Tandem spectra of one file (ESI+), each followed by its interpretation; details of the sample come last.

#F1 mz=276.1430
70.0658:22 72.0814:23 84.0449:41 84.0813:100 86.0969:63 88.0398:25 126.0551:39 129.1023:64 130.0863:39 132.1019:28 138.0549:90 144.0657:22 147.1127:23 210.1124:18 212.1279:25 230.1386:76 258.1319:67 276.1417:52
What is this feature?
Mass differences fit CH2O2 to 230.1386, CH2O2 + H2O to 212.1279, C6H10O4 to 130.0863. Fragments with one fitting formula: 147.1127 C6H15N2O2+, 144.0657 C6H10NO3+, 129.1023 C6H13N2O+, 126.0551 C6H8NO2+, 88.0398 C3H6NO2+, 86.0969 C5H12N+, 84.0813 C5H10N+, 84.0449 C4H6NO+, 72.0814 C4H10N+, 70.0658 C4H8N+. Retention 23 s.

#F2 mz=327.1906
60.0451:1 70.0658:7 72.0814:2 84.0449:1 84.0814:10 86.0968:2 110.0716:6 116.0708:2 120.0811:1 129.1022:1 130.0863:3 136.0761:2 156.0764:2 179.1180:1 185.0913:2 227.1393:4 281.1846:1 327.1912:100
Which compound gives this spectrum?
Tentative composition C16H27N2O5+. Retention 25 s.
Peak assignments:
- 327.1912 C16H27N2O5+ precursor
- 227.1393 C11H19N2O3+
- 179.1180 C10H15N2O+
- 136.0761 C8H10NO+
- 130.0863 C6H12NO2+
- 129.1022 C6H13N2O+
- 120.0811 C8H10N+
- 116.0708 C5H10NO2+
- 86.0968 C5H12N+
- 84.0814 C5H10N+
- 84.0449 C4H6NO+
- 72.0814 C4H10N+
- 70.0658 C4H8N+
- 60.0451 C2H6NO+
Chance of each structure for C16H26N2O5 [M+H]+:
- CC(C)(C)OC(=O)N1CCCC(C(=O)N2CCCC2C(=O)O)C1, p=0.45
- not listed, p=0.55

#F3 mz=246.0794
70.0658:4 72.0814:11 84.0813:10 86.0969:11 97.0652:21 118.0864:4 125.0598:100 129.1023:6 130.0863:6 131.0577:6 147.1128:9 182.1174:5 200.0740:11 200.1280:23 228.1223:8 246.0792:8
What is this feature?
Ion C10H16NO4S+, likely [M+H]+ of C10H15NO4S; structure open. Retention 28 s.
Peak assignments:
- 246.0792 C10H16NO4S+ precursor
- 200.0740 C9H14NO2S+
- 182.1174 C10H16NO2+
- 130.0863 C6H12NO2+
- 125.0598 C7H9O2+
- 118.0864 C5H12NO2+
- 97.0652 C6H9O+
- 86.0969 C5H12N+
- 84.0813 C5H10N+
- 72.0814 C4H10N+
- 70.0658 C4H8N+

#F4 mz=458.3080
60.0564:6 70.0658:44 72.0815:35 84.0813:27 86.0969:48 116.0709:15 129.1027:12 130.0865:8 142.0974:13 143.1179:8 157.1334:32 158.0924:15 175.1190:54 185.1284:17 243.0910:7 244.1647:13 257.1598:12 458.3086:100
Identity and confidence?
Ion C20H40N7O5+, likely [M+H]+ of C20H39N7O5; structure open. Class: Polypeptides. A better scan would help confirm this. Retention 29 s.
Peak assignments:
- 458.3086 C20H40N7O5+ precursor
- 257.1598 C9H19N7O2+•
- 243.0910 C17H11N2+
- 185.1284 C9H17N2O2+
- 175.1190 C6H15N4O2+
- 158.0924 C6H12N3O2+
- 157.1334 C8H17N2O+
- 143.1179 C7H15N2O+
- 142.0974 C6H12N3O+
- 130.0865 C6H12NO2+
- 129.1027 C6H13N2O+
- 116.0709 C5H10NO2+
- 86.0969 C5H12N+
- 84.0813 C5H10N+
- 72.0815 C4H10N+
- 70.0658 C4H8N+

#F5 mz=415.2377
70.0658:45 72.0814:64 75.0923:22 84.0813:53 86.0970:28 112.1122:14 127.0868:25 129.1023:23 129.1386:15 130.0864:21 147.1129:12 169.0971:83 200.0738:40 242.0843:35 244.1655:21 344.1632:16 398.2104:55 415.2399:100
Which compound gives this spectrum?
Formula candidates: C27H31N2O2+ (80% of fragment height); C19H35N4O4S+ (97% of fragment height). Under C27H31N2O2+: assigned ions: 398.2104 C27H28NO2+, 169.0971 C8H13N2O2+, 147.1129 C6H15N2O2+, 130.0864 C6H12NO2+, 129.1386 C7H17N2+, 129.1023 C6H13N2O+, 127.0868 C6H11N2O+, 112.1122 C7H14N+, 86.0970 C5H12N+, 84.0813 C5H10N+, 75.0923 C3H11N2+, 72.0814 C4H10N+, 70.0658 C4H8N+. Retention 29 s.

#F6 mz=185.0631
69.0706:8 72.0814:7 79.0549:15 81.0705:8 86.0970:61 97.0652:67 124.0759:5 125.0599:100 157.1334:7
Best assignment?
Fragments with one fitting formula: 125.0599 C7H9O2+, 124.0759 C7H10NO+, 97.0652 C6H9O+, 81.0705 C6H9+, 79.0549 C6H7+, 69.0706 C5H9+. Retention 32 s.

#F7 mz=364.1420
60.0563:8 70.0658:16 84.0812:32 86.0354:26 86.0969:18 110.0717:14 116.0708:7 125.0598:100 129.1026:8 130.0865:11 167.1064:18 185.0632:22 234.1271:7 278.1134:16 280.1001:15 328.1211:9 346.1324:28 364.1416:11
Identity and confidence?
Tentative composition C18H23ClN3O3+. Retention 35 s.
Peak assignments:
- 364.1416 C18H23ClN3O3+ precursor
- 346.1324 C18H21ClN3O2+
- 328.1211 C18H19ClN3O+
- 234.1271 C17H16N+
- 167.1064 C10H15O2+
- 130.0865 C6H12NO2+
- 129.1026 C6H13N2O+
- 125.0598 C7H9O2+
- 116.0708 C5H10NO2+
- 110.0717 C5H8N3+
- 86.0969 C5H12N+
- 84.0812 C5H10N+
- 70.0658 C4H8N+

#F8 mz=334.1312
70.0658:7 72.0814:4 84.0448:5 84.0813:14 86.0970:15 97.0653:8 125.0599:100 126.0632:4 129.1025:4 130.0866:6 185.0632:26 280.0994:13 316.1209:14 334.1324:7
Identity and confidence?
Mass differences fit H2O to 316.1209, 3 H2O to 280.0994. Fragments with one fitting formula: 130.0866 C6H12NO2+, 125.0599 C7H9O2+, 97.0653 C6H9O+, 86.0970 C5H12N+, 84.0813 C5H10N+, 70.0658 C4H8N+. Retention 36 s.

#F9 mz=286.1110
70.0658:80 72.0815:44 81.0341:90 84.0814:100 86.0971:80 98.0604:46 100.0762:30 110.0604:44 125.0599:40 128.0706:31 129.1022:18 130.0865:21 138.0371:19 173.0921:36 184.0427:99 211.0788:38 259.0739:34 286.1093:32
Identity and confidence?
Formula candidates: C13H20NO4S+ (87% of fragment height). Top candidate: [M+H]+ of C13H19NO4S. Under C13H20NO4S+: main product ions: 211.0788 C11H15O2S+, 184.0427 C8H10NO2S+, 138.0371 C7H8NS+, 130.0865 C6H12NO2+, 128.0706 C6H10NO2+, 125.0599 C7H9O2+, 110.0604 C6H8NO+, 100.0762 C5H10NO+, 98.0604 C5H8NO+, 86.0971 C5H12N+, 84.0814 C5H10N+, 81.0341 C5H5O+, 72.0815 C4H10N+, 70.0658 C4H8N+. Mass differences fit C2H5NO2 to 211.0788. Retention 38 s.

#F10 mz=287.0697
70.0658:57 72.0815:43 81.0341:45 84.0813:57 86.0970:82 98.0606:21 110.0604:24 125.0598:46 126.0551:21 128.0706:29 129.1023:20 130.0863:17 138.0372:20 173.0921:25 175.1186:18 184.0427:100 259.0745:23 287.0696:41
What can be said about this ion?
Tentative composition C11H15N2O5S+. Retention 40 s.
Peak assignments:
- 287.0696 C11H15N2O5S+ precursor
- 259.0745 C10H15N2O4S+
- 184.0427 C8H10NO2S+
- 173.0921 C7H13N2O3+
- 138.0372 C7H8NS+
- 130.0863 C6H12NO2+
- 128.0706 C6H10NO2+
- 126.0551 C6H8NO2+
- 125.0598 C7H9O2+
- 110.0604 C6H8NO+
- 98.0606 C5H8NO+
- 86.0970 C5H12N+
- 84.0813 C5H10N+
- 81.0341 C5H5O+
- 72.0815 C4H10N+
- 70.0658 C4H8N+

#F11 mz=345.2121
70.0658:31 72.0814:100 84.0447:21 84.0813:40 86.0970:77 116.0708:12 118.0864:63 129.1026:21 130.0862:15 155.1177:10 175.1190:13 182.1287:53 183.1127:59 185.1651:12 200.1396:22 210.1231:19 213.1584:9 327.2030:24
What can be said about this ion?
Tentatively Gln-Val-Val, CC(C)C(NC(=O)C(NC(=O)C(N)CCC(N)=O)C(C)C)C(=O)O or a related isomer (C15H28N4O5, [M+H]+). Retention 40 s.
Peak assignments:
- 327.2030 C15H27N4O4+
- 210.1231 C10H16N3O2+
- 200.1396 C9H18N3O2+
- 185.1651 C10H21N2O+
- 183.1127 C9H15N2O2+
- 182.1287 C9H16N3O+
- 175.1190 C6H15N4O2+
- 155.1177 C8H15N2O+
- 130.0862 C6H12NO2+
- 129.1026 C6H13N2O+
- 118.0864 C5H12NO2+
- 116.0708 C5H10NO2+
- 86.0970 C5H12N+
- 84.0813 C5H10N+
- 84.0447 C4H6NO+
- 72.0814 C4H10N+
- 70.0658 C4H8N+
Chance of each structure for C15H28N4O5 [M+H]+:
- Gln-Val-Val, CC(C)C(NC(=O)C(NC(=O)C(N)CCC(N)=O)C(C)C)C(=O)O, p=0.39
- not listed, p=0.61

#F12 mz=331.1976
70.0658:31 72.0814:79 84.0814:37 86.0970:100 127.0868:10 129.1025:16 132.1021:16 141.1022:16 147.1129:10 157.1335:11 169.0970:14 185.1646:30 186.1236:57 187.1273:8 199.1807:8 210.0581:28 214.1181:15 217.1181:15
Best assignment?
Tentatively Asn-Val-Val, CC(C)C(NC(=O)C(NC(=O)C(N)CC(N)=O)C(C)C)C(=O)O or a related isomer (C14H26N4O5, [M+H]+). Class: Polypeptides. Retention 43 s.
Peak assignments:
- 217.1181 C9H17N2O4+
- 214.1181 C9H16N3O3+
- 199.1807 C11H23N2O+
- 186.1236 C8H16N3O2+
- 185.1646 C10H21N2O+
- 169.0970 C8H13N2O2+
- 157.1335 C8H17N2O+
- 147.1129 C6H15N2O2+
- 141.1022 C7H13N2O+
- 132.1021 C6H14NO2+
- 129.1025 C6H13N2O+
- 127.0868 C6H11N2O+
- 86.0970 C5H12N+
- 84.0814 C5H10N+
- 72.0814 C4H10N+
- 70.0658 C4H8N+
Chance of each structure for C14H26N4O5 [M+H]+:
- Asn-Val-Val, CC(C)C(NC(=O)C(NC(=O)C(N)CC(N)=O)C(C)C)C(=O)O, p=0.37
- not listed, p=0.63

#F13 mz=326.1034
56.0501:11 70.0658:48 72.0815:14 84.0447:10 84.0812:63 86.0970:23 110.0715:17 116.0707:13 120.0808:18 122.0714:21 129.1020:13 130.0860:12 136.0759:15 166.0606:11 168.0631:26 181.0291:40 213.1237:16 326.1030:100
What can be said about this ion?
Fragments with one fitting formula: 136.0759 C8H10NO+, 122.0714 C6H8N3+, 120.0808 C8H10N+, 116.0707 C5H10NO2+, 110.0715 C5H8N3+, 86.0970 C5H12N+, 84.0812 C5H10N+, 84.0447 C4H6NO+, 72.0815 C4H10N+, 70.0658 C4H8N+, 56.0501 C3H6N+. Retention 43 s.

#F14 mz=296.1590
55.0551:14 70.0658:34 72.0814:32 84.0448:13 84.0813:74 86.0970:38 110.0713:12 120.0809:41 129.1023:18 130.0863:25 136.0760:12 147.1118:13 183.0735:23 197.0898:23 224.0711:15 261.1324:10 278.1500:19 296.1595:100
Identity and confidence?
Formula candidates: C14H22N3O4+ (74% of fragment height). Mass differences fit H2O to 278.1500. Fragments with one fitting formula: 136.0760 C8H10NO+, 129.1023 C6H13N2O+, 120.0809 C8H10N+, 110.0713 C5H8N3+, 86.0970 C5H12N+, 84.0813 C5H10N+, 84.0448 C4H6NO+, 72.0814 C4H10N+, 70.0658 C4H8N+, 55.0551 C4H7+. Retention 44 s.

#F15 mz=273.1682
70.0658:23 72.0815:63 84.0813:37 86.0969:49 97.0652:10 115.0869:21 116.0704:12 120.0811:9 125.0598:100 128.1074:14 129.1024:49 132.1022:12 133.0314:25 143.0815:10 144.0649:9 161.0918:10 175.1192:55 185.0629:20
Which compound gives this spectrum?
Fragments with one fitting formula: 129.1024 C6H13N2O+, 128.1074 C7H14NO+, 120.0811 C8H10N+, 115.0869 C5H11N2O+, 97.0652 C6H9O+, 86.0969 C5H12N+, 84.0813 C5H10N+, 72.0815 C4H10N+, 70.0658 C4H8N+. Retention 44 s.

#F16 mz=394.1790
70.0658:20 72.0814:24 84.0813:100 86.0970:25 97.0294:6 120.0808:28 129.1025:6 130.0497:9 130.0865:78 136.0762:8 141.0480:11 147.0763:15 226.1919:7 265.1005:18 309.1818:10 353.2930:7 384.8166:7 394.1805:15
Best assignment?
Tentative composition C19H28N3O4S+. Retention 47 s.
Peak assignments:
- 394.1805 C19H28N3O4S+ precursor
- 309.1818 C16H25N2O4+
- 265.1005 C13H17N2O2S+
- 226.1919 C12H24N3O+
- 147.0763 C5H11N2O3+
- 141.0480 C6H9N2S+
- 136.0762 C8H10NO+
- 130.0865 C6H12NO2+
- 130.0497 C5H8NO3+
- 129.1025 C6H13N2O+
- 120.0808 C8H10N+
- 97.0294 C5H5O2+
- 86.0970 C5H12N+
- 84.0813 C5H10N+
- 72.0814 C4H10N+
- 70.0658 C4H8N+

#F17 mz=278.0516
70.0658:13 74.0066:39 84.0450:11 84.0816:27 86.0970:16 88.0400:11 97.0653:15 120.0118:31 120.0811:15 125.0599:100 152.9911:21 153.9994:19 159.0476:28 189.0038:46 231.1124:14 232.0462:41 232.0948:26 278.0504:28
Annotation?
Ion C10H16NO4S2+, likely [M+H]+ of C10H15NO4S2; structure open. Class: Carboxylic acids and derivatives. Retention 53 s.
Peak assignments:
- 278.0504 C10H16NO4S2+ precursor
- 232.0462 C9H14NO2S2+
- 189.0038 C7H9O2S2+
- 159.0476 C7H11O2S+
- 153.9994 C3H8NO2S2+
- 125.0599 C7H9O2+
- 120.0811 C8H10N+
- 120.0118 C3H6NO2S+
- 97.0653 C6H9O+
- 88.0400 C3H6NO2+
- 86.0970 C5H12N+
- 84.0816 C5H10N+
- 84.0450 C4H6NO+
- 74.0066 C2H4NS+
- 70.0658 C4H8N+
Chance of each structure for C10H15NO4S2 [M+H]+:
- NC(CSSCC1C(=O)CCCC1=O)C(=O)O (in silico), p=0.15
- not listed, p=0.85

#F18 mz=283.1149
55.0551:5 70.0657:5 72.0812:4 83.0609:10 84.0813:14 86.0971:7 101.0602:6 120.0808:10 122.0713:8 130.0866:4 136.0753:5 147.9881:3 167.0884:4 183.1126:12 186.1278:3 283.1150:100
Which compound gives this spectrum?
Formula candidates: C10H15N6O4+ (91% of fragment height). Fragments with one fitting formula: 122.0713 C6H8N3+, 120.0808 C8H10N+, 101.0602 C5H9O2+, 83.0609 C4H7N2+, 72.0812 C4H10N+, 70.0657 C4H8N+, 55.0551 C4H7+. Retention 58 s.

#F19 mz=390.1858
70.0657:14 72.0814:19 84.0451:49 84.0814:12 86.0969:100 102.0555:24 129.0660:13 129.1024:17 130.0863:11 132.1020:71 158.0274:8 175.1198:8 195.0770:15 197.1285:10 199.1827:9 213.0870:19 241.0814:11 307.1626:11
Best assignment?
Tentatively Glu-Glu-Ile, CCC(C)C(NC(=O)C(CCC(=O)O)NC(=O)C(N)CCC(=O)O)C(=O)O or a related isomer (C16H27N3O8, [M+H]+). Retention 62 s.
Peak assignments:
- 241.0814 C10H13N2O5+
- 213.0870 C9H13N2O4+
- 197.1285 C10H17N2O2+
- 195.0770 C9H11N2O3+
- 132.1020 C6H14NO2+
- 130.0863 C6H12NO2+
- 129.1024 C6H13N2O+
- 129.0660 C5H9N2O2+
- 102.0555 C4H8NO2+
- 86.0969 C5H12N+
- 84.0814 C5H10N+
- 84.0451 C4H6NO+
- 72.0814 C4H10N+
- 70.0657 C4H8N+
Chance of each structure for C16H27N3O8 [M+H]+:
- Glu-Glu-Ile, CCC(C)C(NC(=O)C(CCC(=O)O)NC(=O)C(N)CCC(=O)O)C(=O)O, p=0.11
- Glu-Glu-Leu, CC(C)CC(NC(=O)C(CCC(=O)O)NC(=O)C(N)CCC(=O)O)C(=O)O, p=0.08
- not listed, p=0.81

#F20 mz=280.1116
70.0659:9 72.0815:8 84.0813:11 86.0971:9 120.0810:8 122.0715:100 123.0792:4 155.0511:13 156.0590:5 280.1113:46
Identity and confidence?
Formula candidates: C13H18N3O2S+ (91% of fragment height). Top candidate: [M+H]+ of C13H17N3O2S. Under C13H18N3O2S+: fragments: 156.0590 C6H10N3S+, 122.0715 C6H8N3+, 120.0810 C8H10N+, 86.0971 C5H12N+, 84.0813 C5H10N+, 72.0815 C4H10N+, 70.0659 C4H8N+. Retention 63 s.

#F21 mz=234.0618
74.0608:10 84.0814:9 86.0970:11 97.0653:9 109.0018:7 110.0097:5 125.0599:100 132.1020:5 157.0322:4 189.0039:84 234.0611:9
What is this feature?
Formula candidates: C9H16NO2S2+ (85% of fragment height). Top candidate: [M+H]+ of C9H15NO2S2. Under C9H16NO2S2+: peaks explained: 189.0039 C7H9O2S2+, 157.0322 C7H9O2S+, 132.1020 C6H14NO2+, 125.0599 C7H9O2+, 110.0097 C2H8NS2+, 97.0653 C6H9O+, 86.0970 C5H12N+, 84.0814 C5H10N+, 74.0608 C3H8NO+. Mass differences fit C2H7N to 189.0039. Retention 74 s.

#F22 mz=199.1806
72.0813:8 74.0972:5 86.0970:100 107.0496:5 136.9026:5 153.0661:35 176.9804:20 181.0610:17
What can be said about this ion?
Tentative composition C11H23N2O+. Retention 91 s.
Peak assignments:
- 107.0496 C7H7O+
- 86.0970 C5H12N+
- 74.0972 C4H12N+
- 72.0813 C4H10N+

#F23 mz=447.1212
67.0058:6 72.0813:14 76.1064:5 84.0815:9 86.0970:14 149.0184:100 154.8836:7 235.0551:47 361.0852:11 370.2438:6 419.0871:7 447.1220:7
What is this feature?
Fragments with one fitting formula: 86.0970 C5H12N+, 84.0815 C5H10N+, 72.0813 C4H10N+. Retention 103 s.

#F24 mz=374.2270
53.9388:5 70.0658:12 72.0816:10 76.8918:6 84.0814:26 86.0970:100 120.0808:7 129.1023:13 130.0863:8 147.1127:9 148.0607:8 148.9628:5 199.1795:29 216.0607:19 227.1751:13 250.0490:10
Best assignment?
Tentatively Ile-Ile-Glu, CCC(C)C(N)C(=O)NC(C(=O)NC(CCC(=O)O)C(=O)O)C(C)CC or a related isomer (C17H31N3O6, [M+H]+). Retention 106 s.
Peak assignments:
- 227.1751 C12H23N2O2+
- 148.0607 C5H10NO4+
- 147.1127 C6H15N2O2+
- 130.0863 C6H12NO2+
- 129.1023 C6H13N2O+
- 120.0808 C8H10N+
- 86.0970 C5H12N+
- 84.0814 C5H10N+
- 72.0816 C4H10N+
- 70.0658 C4H8N+
Chance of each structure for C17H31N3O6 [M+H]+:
- Ile-Ile-Glu, CCC(C)C(N)C(=O)NC(C(=O)NC(CCC(=O)O)C(=O)O)C(C)CC, p=0.16
- Leu-Leu-Glu, CC(C)CC(N)C(=O)NC(CC(C)C)C(=O)NC(CCC(=O)O)C(=O)O, p=0.10
- Ile-Leu-Glu, CCC(C)C(N)C(=O)NC(CC(C)C)C(=O)NC(CCC(=O)O)C(=O)O, p=0.07
- Leu-Ile-Glu, CCC(C)C(NC(=O)C(N)CC(C)C)C(=O)NC(CCC(=O)O)C(=O)O, p=0.05
- not listed, p=0.62

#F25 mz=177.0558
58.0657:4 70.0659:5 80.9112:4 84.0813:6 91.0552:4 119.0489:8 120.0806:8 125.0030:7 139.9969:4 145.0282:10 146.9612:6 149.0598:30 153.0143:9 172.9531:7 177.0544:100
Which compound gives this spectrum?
Mass differences fit C3H2O3 to 91.0552. Fragments with one fitting formula: 91.0552 C7H7+, 70.0659 C4H8N+, 58.0657 C3H8N+. Retention 117 s.

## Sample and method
Species: Rattus norvegicus
Mass spectrometer: Q Exactive
Sample metadata: extract: methanol-water methanol-water (1:1); latitude and longitude as deposited: 42.06 N, 87.67 W; treatment: prebiotic diet (GOS and polydextrose); time: time point 1; strain: Sprague Dawley; method: C18 reverse phase, positive mode, Q Exactive; material: feces
Study: ONR Primary - Stool and Plasma
